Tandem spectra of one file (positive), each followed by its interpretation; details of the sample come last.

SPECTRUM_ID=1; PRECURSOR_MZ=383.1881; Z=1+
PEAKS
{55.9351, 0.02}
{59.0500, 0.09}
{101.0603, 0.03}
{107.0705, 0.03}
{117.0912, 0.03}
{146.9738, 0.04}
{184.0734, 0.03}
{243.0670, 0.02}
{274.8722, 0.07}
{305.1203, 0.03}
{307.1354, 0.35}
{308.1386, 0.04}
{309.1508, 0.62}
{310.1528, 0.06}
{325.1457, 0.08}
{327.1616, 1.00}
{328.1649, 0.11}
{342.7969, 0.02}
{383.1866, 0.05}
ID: Probably not a sample metabolite as such: iron adduct ion, FeC14H37N3O3S+. Confidence 0.61. Retention time: 1386 s.

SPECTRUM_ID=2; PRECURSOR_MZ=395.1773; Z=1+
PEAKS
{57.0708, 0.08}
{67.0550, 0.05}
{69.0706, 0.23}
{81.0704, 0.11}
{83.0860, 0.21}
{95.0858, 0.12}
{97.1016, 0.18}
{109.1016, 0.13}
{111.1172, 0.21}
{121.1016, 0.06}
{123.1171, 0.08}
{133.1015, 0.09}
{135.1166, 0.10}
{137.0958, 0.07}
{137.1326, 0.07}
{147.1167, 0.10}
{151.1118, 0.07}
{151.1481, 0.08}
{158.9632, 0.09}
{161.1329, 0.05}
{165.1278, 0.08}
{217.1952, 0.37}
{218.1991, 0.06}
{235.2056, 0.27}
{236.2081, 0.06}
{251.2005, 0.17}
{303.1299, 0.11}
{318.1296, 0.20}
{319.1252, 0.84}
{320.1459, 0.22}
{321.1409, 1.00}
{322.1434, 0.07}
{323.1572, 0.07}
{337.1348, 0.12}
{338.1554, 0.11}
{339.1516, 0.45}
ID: Mass differences fit C2H5NO2 to 320.1459. Small ions: 165.1278 C11H17O+, 161.1329 C12H17+, 151.1481 C11H19+, 137.1326 C10H17+, 133.1015 C10H13+, 123.1171 C9H15+, 121.1016 C9H13+, 111.1172 C8H15+, 109.1016 C8H13+, 97.1016 C7H13+, 95.0858 C7H11+, 83.0860 C6H11+, 81.0704 C6H9+, 69.0706 C5H9+, 67.0550 C5H7+. Retention time: 1382 s.

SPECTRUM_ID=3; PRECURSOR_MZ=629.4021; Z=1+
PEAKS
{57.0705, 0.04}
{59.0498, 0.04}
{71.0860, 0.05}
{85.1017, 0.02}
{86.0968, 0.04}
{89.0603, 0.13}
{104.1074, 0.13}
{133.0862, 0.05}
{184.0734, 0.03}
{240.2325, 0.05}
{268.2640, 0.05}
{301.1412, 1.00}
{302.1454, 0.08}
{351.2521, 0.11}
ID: Small ions: 133.0862 C6H13O3+, 104.1074 C5H14NO+, 89.0603 C4H9O2+. Retention time: 1381 s.

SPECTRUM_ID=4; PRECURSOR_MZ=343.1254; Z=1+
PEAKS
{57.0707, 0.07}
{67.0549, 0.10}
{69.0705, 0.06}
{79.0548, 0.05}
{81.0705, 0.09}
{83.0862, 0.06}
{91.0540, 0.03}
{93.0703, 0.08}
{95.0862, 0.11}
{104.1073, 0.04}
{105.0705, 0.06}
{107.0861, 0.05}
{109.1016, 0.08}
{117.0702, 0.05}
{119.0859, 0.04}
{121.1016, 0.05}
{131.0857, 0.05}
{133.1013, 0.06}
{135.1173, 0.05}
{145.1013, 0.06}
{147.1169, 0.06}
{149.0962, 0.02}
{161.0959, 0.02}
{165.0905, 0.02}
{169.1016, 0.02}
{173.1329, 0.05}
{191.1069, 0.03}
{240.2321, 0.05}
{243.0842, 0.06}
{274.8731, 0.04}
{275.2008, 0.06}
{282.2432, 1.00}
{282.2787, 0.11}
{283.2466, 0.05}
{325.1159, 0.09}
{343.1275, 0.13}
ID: Small ions: 147.1169 C11H15+, 145.1013 C11H13+, 135.1173 C10H15+, 133.1013 C10H13+, 131.0857 C10H11+, 121.1016 C9H13+, 117.0702 C9H9+, 109.1016 C8H13+, 105.0705 C8H9+, 95.0862 C7H11+, 93.0703 C7H9+, 83.0862 C6H11+, 81.0705 C6H9+, 69.0705 C5H9+, 67.0549 C5H7+. Retention time: 1386 s.

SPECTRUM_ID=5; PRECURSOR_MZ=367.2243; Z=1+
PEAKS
{57.0344, 0.08} "C3H5O+"
{59.0500, 1.00} "C3H7O+"
{67.0476, 0.04}
{101.0602, 0.06} "C5H9O2+"
{117.0914, 0.19} "C6H13O2+"
{142.9386, 0.02}
{272.8750, 0.05}
{293.1794, 0.06}
{306.2414, 0.02}
{309.1738, 0.02}
{311.1894, 0.29}
{329.2000, 0.06}
{340.7990, 0.03}
ID: Tentative composition C19H36KO4+. Another ion of the same compound would help confirm this. Confidence 0.58. Retention time: 1386 s.

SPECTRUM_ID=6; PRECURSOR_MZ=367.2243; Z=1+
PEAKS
{57.0344, 0.07} "C3H5O+"
{59.0500, 1.00} "C3H7O+"
{101.0601, 0.07} "C5H9O2+"
{115.0755, 0.03}
{117.0913, 0.21} "C6H13O2+"
{175.1328, 0.03}
{293.1780, 0.13}
{309.1730, 0.03}
{311.1892, 0.62}
{312.1926, 0.05}
{329.2001, 0.13}
ID: A weak lead: MG 16:1, C19H36O4, [M+K]+. Another ion of the same compound would help confirm this. Confidence 0.51. Retention time: 1380 s.

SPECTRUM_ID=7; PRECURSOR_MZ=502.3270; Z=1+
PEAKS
{59.0500, 0.04} "C3H7O+"
{81.0703, 0.03}
{86.0970, 0.16} "C5H12N+"
{89.0601, 0.04}
{104.1075, 0.66} "C5H14NO+"
{146.9817, 0.04} "C2H5NaO4P+"
{184.0742, 0.03}
{240.1022, 0.02}
{251.2015, 0.02}
{278.9499, 0.03}
{299.0614, 0.05}
{315.1317, 0.08}
{316.1342, 0.03}
{317.1244, 0.06}
{336.8034, 0.03}
{338.8019, 0.04}
{340.7975, 0.05}
{364.7816, 0.03}
{366.7780, 0.03}
{403.2285, 0.05}
{443.2538, 1.00} "C21H41NaO6P+ (loss of C3H9N)"
{444.2565, 0.12}
ID: Ion C24H50NNaO6P+, likely [M+Na]+ of C24H50NO6P; structure open. Class: Glycerophospholipids. Confidence 0.96. Retention time: 1386 s.

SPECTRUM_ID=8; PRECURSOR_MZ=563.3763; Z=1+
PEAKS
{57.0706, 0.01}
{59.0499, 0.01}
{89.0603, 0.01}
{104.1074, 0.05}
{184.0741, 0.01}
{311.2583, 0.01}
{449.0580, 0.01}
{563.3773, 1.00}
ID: Ion formula C27H56NaO10+; adduct and structure open. Another ion of the same compound would help confirm this. Retention time: 1386 s.

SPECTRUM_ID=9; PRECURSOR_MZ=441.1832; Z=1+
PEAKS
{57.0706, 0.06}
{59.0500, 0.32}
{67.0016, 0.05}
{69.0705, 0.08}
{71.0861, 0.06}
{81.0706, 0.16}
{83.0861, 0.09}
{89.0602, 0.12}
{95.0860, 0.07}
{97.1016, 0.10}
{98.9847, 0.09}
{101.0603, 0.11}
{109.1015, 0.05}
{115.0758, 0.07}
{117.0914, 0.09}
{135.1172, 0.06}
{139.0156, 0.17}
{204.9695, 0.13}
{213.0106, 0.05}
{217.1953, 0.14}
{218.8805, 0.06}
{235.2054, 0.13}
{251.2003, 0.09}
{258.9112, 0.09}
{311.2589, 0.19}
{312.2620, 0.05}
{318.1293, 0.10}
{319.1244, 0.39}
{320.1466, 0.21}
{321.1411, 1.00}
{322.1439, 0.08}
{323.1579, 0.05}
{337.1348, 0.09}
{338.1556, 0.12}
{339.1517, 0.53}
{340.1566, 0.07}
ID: Small ions: 135.1172 C10H15+, 117.0914 C6H13O2+, 115.0758 C6H11O2+, 109.1015 C8H13+, 101.0603 C5H9O2+, 97.1016 C7H13+, 95.0860 C7H11+, 89.0602 C4H9O2+, 83.0861 C6H11+, 81.0706 C6H9+, 71.0861 C5H11+, 69.0705 C5H9+, 57.0706 C4H9+. Retention time: 1384 s.

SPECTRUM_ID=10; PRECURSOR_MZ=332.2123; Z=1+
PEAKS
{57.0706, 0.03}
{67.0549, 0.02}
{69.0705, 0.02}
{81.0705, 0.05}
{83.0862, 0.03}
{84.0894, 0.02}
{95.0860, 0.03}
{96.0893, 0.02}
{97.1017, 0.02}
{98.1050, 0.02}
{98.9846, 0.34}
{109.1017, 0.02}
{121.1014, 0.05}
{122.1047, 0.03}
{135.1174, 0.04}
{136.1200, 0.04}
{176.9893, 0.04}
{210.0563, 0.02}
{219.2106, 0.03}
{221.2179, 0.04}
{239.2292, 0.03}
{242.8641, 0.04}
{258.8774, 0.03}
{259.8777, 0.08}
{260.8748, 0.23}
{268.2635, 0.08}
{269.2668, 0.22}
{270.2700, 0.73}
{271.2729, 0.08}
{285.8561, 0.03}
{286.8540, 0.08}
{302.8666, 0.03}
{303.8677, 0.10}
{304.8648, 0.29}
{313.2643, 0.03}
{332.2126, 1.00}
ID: Small ions: 135.1174 C10H15+, 121.1014 C9H13+, 81.0705 C6H9+. Retention time: 1384 s.

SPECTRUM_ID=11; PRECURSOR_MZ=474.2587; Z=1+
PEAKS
{59.0498, 0.02}
{81.0705, 0.02}
{95.0861, 0.03}
{104.1074, 0.02}
{109.1016, 0.03}
{120.9664, 0.20}
{123.1173, 0.03}
{145.9977, 0.02}
{164.0083, 0.10} "C2H8NNaO4P+"
{184.0740, 0.03}
{195.0032, 0.06} "C3H9NaO6P+"
{251.2009, 0.03}
{311.2581, 0.38} "C19H35O3+"
{312.2623, 0.04}
{317.1256, 0.05}
{318.1297, 0.03}
{319.1290, 0.04}
{321.1414, 0.02}
{333.2406, 0.04} "C19H34NaO3+"
{351.2498, 0.04}
{413.2065, 0.16} "C19H35NaO6P+ (loss of C2H7NO)"
{431.2172, 1.00} "C19H37NaO7P+ (loss of C2H5N)"
{432.2201, 0.10}
ID: A weak lead: LPE 16:1, C21H42NO7P, [M+Na]+. Confidence 0.52. Retention time: 1383 s.

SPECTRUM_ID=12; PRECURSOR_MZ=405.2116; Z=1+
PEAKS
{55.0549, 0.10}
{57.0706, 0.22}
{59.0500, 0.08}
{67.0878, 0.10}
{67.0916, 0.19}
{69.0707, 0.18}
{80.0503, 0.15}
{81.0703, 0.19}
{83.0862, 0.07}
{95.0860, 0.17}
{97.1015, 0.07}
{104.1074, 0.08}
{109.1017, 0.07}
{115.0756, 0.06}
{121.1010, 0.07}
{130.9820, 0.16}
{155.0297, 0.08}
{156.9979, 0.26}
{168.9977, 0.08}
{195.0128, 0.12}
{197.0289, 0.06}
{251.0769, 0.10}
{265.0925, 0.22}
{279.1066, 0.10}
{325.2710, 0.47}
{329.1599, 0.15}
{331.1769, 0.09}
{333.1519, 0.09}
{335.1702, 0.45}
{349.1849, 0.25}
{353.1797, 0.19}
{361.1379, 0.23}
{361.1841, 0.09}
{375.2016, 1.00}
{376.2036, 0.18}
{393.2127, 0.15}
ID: Mass differences fit CH2O to 375.2016. Small ions: 121.1010 C9H13+, 115.0756 C6H11O2+, 109.1017 C8H13+, 104.1074 C5H14NO+, 97.1015 C7H13+, 95.0860 C7H11+, 83.0862 C6H11+, 81.0703 C6H9+, 80.0503 C5H6N+, 69.0707 C5H9+, 57.0706 C4H9+, 55.0549 C4H7+. Retention time: 1387 s.

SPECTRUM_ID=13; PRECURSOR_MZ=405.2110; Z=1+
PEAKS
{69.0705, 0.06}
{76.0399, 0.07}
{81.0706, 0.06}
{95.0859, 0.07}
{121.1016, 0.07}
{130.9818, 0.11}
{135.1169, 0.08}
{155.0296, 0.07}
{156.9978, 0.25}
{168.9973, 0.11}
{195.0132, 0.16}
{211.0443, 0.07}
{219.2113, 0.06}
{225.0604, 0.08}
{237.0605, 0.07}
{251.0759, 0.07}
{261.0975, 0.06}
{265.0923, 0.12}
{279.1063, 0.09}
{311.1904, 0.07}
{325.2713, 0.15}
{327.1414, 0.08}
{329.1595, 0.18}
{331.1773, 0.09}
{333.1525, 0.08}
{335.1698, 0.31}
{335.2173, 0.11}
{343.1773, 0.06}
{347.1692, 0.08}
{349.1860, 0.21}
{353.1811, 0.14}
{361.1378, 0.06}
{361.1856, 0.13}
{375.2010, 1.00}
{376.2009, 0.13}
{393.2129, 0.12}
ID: Mass differences fit CH2O to 375.2010. Small ions: 135.1169 C10H15+, 121.1016 C9H13+, 95.0859 C7H11+, 81.0706 C6H9+, 76.0399 C2H6NO2+, 69.0705 C5H9+. Retention time: 1381 s.

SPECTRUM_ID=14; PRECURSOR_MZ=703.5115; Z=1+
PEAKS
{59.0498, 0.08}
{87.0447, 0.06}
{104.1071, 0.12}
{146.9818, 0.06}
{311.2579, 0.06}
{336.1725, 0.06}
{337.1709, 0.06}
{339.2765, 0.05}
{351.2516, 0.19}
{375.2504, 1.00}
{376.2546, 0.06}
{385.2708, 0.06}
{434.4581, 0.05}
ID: Small ions: 104.1071 C5H14NO+, 87.0447 C4H7O2+, 59.0498 C3H7O+. Retention time: 1379 s.

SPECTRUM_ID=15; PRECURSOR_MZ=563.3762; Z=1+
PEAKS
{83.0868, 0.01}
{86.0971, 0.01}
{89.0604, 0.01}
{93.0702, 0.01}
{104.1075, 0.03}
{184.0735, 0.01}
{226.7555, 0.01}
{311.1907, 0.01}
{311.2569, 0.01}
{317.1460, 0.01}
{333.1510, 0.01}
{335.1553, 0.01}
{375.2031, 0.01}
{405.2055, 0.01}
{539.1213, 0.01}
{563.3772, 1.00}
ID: Small ions: 104.1075 C5H14NO+, 93.0702 C7H9+, 89.0604 C4H9O2+, 86.0971 C5H12N+. Commonly read as 104.1075 (choline), 89.0604 (polyethylene glycol unit), though other structures fit. Retention time: 1380 s.

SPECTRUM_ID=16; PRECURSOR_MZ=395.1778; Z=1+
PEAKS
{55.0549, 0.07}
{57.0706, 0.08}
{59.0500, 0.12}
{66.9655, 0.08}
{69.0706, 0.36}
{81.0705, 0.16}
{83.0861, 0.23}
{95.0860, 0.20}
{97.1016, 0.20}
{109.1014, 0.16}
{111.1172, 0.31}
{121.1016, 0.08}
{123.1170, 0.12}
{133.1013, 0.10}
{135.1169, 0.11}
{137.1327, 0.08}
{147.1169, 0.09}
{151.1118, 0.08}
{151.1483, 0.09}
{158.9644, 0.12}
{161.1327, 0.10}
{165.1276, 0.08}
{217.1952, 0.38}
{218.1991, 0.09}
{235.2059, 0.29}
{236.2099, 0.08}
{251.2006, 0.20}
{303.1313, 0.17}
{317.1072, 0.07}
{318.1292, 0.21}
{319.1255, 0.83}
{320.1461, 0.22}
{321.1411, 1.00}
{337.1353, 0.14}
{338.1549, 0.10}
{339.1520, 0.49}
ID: Mass differences fit C2H5NO2 to 320.1461. Small ions: 165.1276 C11H17O+, 161.1327 C12H17+, 151.1483 C11H19+, 147.1169 C11H15+, 137.1327 C10H17+, 135.1169 C10H15+, 133.1013 C10H13+, 123.1170 C9H15+, 121.1016 C9H13+, 111.1172 C8H15+, 109.1014 C8H13+, 97.1016 C7H13+, 95.0860 C7H11+, 83.0861 C6H11+, 81.0705 C6H9+, 69.0706 C5H9+, 59.0500 C3H7O+, 57.0706 C4H9+, 55.0549 C4H7+. Formula candidates: C25H28ClO2+ 0.09. Retention time: 1388 s.

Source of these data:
Sample origin: Bathymodiolus puteoserpentis
Instrument: Q Exactive
Preparation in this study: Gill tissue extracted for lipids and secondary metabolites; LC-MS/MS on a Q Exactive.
Material: gill tissue
Dataset: Bathymodiolus comp
Tags: metabolomics
